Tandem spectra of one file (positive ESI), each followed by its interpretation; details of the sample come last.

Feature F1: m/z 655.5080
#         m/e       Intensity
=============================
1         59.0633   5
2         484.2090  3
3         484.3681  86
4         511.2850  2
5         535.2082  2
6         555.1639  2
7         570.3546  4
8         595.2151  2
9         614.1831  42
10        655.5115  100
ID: Ion formula probably C33H71N2O10+. Another ion of the same compound would help confirm this. Elutes at 1.9 min.

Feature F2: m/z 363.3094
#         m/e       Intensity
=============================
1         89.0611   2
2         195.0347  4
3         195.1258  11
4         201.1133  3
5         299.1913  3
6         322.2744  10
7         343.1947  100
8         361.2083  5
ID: Ion formula probably C20H43O5+. Another ion of the same compound would help confirm this. Much of the strong signal is not assigned to this ion. Elutes at 1.8 min.

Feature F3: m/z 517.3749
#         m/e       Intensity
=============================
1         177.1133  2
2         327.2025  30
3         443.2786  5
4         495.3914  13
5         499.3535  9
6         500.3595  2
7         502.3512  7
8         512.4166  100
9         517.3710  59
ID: Ion formula probably C26H54NaO8+. Another ion of the same compound would help confirm this. Much of the strong signal is not assigned to this ion. Elutes at 1.7 min.

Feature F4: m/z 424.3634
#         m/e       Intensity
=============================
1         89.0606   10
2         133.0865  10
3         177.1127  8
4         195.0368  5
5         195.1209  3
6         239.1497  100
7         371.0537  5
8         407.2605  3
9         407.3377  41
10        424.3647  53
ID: Likely Laureth-5, CCCCCCCCCCCCOCCOCCOCCOCCOCCO or a close isomer (C22H46O6, [M+NH4]+). Likely class: Organooxygen compounds. Elutes at 1.8 min.
Peak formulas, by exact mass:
- m/z 424.3647 C22H50NO6+ (precursor)
- m/z 407.3377 C22H47O6+
- m/z 239.1497 C10H23O6+
Candidates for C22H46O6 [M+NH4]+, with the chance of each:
- Laureth-5, CCCCCCCCCCCCOCCOCCOCCOCCOCCO, p=0.78
- CCCCCCCCCCC(C)OCCOCCOCCOCCOCCO, p=0.04
- not listed, p=0.18

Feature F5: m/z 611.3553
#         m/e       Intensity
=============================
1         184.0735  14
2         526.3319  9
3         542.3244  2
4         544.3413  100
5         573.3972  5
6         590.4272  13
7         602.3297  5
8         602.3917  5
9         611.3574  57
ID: Ion formula probably C31H56KO9+. Another ion of the same compound would help confirm this. Elutes at 1.4 min.
Peak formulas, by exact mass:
- m/z 611.3574 C31H56KO9+ (precursor)
- m/z 184.0735 C9H12O4+•

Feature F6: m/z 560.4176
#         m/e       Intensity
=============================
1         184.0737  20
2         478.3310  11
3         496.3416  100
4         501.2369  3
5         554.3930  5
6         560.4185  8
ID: Candidate ion formulas, none certain: C30H58NO8+ (score 0.21, explains 81%). Elutes at 1.7 min.

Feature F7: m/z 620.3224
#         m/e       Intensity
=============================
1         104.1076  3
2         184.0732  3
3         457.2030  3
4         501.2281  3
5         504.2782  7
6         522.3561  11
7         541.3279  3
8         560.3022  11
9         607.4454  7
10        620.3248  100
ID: Losses from the precursor: C2H4O2 to 560.3022. Fragments with one fitting formula: 104.1076 C5H14NO+. Commonly read as 104.1076 (choline), though other structures fit. Elutes at 1.8 min.

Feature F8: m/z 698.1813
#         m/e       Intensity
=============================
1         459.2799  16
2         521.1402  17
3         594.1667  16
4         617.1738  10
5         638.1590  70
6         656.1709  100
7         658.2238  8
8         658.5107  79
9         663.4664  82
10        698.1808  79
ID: Losses from the precursor: C2H2O to 656.1709, C2H4O2 to 638.1590. Elutes at 1.9 min.

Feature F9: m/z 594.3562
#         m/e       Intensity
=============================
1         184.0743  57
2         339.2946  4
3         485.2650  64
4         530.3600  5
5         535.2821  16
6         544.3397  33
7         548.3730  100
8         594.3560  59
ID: Ion formula probably C30H54NNaO7P+. Another ion of the same compound would help confirm this. Elutes at 1.8 min.
Peak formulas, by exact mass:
- m/z 594.3560 C30H54NNaO7P+ (precursor)
- m/z 535.2821 C27H45NaO7P+

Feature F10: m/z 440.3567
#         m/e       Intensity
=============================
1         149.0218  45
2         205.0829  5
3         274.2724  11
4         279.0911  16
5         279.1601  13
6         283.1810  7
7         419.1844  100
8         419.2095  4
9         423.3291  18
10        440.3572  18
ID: Ion formula probably C22H50NO7+. The call may need more than this one scan. Much of the strong signal is not assigned to this ion. Elutes at 1.1 min.

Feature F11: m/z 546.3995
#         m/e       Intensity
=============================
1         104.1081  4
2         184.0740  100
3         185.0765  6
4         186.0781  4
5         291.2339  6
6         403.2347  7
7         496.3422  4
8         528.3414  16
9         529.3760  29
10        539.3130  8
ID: Losses from the precursor: NH3 to 529.3760. Elutes at 1.4 min.

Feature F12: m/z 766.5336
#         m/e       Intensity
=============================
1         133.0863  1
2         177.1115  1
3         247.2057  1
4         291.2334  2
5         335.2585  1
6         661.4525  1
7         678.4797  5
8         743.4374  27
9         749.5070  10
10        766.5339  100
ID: Ion formula probably C39H76NO13+. This scan alone may not settle the call. Elutes at 1.3 min.

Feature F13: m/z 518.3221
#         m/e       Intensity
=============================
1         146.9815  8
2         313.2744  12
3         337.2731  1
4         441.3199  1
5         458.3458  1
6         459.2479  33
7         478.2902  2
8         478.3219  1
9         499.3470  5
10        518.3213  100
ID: A weak lead: LPC 16:0, C24H50NO7P, [M+Na]+. Elutes at 1.5 min.
Peak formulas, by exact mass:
- m/z 518.3213 C24H50NNaO7P+ (precursor)
- m/z 478.2902 C21H46NNaO7P+
- m/z 459.2479 C21H41NaO7P+
- m/z 313.2744 C19H37O3+
- m/z 146.9815 C2H5NaO4P+

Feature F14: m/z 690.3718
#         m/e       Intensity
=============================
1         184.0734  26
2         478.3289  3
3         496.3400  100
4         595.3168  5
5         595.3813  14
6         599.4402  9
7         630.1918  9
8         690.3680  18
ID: Candidate ion formulas, none certain: C30H62NO12P2+ (score 0.12, explains 78%). Elutes at 1.5 min.

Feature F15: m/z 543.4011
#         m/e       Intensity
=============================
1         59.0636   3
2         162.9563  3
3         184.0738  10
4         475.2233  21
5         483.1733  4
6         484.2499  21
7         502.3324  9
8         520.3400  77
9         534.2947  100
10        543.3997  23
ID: Ion formula probably C29H55N2O7+. Another ion of the same compound would help confirm this. Much of the strong signal is not assigned to this ion. Elutes at 1.5 min.

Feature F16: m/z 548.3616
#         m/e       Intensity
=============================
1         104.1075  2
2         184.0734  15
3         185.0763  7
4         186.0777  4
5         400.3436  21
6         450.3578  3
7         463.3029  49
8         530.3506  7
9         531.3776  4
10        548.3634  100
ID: Ion formula probably C28H53NO7P+. The selected precursor is its M+2 isotope peak. Elutes at 1.5 min.

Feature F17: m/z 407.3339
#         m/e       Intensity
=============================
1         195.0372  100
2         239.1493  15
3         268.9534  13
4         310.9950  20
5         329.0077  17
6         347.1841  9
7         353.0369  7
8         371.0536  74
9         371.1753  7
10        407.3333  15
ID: Ion formula probably C22H47O6+. This scan alone may not settle the call. Much of the strong signal is not assigned to this ion. Elutes at 1.8 min.

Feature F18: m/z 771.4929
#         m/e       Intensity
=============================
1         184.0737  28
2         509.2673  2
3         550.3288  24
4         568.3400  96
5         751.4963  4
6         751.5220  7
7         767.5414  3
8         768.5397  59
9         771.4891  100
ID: Likely the lipid PS 34:5 (C40H68NO10P, [M+NH4]+). Elutes at 1.3 min.
Peak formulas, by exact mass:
- m/z 771.4891 C40H72N2O10P+ (precursor)
- m/z 568.3400 C30H51NO7P+
- m/z 550.3288 C30H49NO6P+
- m/z 184.0737 C5H15NO4P+

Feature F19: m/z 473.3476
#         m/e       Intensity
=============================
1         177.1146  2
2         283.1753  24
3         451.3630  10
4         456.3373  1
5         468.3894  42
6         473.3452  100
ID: Ion formula probably C24H50NaO7+. Elutes at 1.7 min.

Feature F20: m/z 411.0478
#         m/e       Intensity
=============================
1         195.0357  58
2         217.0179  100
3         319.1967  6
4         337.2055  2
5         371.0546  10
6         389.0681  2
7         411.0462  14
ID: Candidate ion formulas, none certain: C16H15N2O9S+ (score 0.18, explains 80%). Elutes at 1.9 min.

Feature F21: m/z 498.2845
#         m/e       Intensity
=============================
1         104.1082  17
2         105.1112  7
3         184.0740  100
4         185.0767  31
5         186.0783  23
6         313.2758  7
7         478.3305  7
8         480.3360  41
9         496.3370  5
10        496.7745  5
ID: A weak lead: PC 14:0;O, C22H44NO9P, [M+H]+. Elutes at 1.6 min.
Peak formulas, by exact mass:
- m/z 313.2758 C19H37O3+
- m/z 184.0740 C5H15NO4P+
- m/z 104.1082 C5H14NO+

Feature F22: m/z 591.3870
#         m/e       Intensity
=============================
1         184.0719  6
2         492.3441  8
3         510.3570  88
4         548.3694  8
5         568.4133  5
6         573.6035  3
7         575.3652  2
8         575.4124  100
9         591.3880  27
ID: Ion formula probably C29H60KO9+. Another ion of the same compound would help confirm this. Elutes at 2.0 min.

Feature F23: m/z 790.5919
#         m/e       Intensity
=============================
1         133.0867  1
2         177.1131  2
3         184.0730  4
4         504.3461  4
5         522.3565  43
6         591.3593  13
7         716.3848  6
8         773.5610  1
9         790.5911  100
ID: Ion formula probably C39H84NO14+. The call may need more than this one scan. Elutes at 1.7 min.

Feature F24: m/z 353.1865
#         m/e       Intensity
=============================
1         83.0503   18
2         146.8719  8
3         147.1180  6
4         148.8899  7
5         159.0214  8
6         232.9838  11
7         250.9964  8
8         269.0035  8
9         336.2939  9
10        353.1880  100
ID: Ion formula probably C21H25N2O3+. Elutes at 2.0 min.

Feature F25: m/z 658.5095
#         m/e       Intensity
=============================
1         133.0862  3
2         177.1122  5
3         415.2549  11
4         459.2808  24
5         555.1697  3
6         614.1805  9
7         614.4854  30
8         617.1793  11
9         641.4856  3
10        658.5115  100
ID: Ion formula probably C33H72NO11+. This scan alone may not settle the call. Elutes at 1.9 min.

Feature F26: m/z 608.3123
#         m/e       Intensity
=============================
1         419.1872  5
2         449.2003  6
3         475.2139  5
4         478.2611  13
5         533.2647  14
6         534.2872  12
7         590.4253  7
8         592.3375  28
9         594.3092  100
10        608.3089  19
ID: Ion formula probably C30H52KNO7P+. Another ion of the same compound would help confirm this. Elutes at 1.5 min.

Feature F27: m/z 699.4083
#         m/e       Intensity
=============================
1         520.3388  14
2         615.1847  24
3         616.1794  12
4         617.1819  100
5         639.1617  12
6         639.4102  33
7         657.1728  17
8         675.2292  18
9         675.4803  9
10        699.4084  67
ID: Ion formula probably C35H64KO11+. Another ion of the same compound would help confirm this. Much of the strong signal is not assigned to this ion. Elutes at 1.4 min.

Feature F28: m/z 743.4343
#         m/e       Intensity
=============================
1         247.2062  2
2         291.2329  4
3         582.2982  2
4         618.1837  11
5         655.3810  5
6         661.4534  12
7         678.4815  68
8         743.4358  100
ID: Ion formula probably C37H68KO12+. Another ion of the same compound would help confirm this. Elutes at 1.3 min.

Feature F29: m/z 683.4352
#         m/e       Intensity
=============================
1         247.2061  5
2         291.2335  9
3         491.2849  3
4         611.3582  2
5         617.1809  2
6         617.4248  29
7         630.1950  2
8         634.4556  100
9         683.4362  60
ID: Ion formula probably C35H64NaO11+. Another ion of the same compound would help confirm this. Much of the strong signal is not assigned to this ion. Elutes at 1.4 min.

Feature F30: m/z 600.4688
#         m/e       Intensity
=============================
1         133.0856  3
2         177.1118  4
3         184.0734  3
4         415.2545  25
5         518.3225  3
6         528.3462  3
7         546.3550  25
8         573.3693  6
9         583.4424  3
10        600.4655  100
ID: Composition C30H66NO10+; not identified further. Likely class: Organooxygen compounds. Elutes at 1.6 min.
Peak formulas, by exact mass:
- m/z 600.4655 C30H66NO10+ (precursor)
- m/z 583.4424 C30H63O10+
- m/z 415.2545 C18H39O10+
- m/z 184.0734 C9H12O4+•
- m/z 177.1118 C8H17O4+
- m/z 133.0856 C6H13O3+

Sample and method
Sample origin: Mus musculus
Time: 10.1 months of age
Material: plasma
Method: QTOF positive mode
Treatment: Mediterranean diet (maternal)
Dataset: Metabolomics Workbench ST000779 - GNPS - Lipidomics pilot project for mice exposure to bisphenol A and high fat diets
Repository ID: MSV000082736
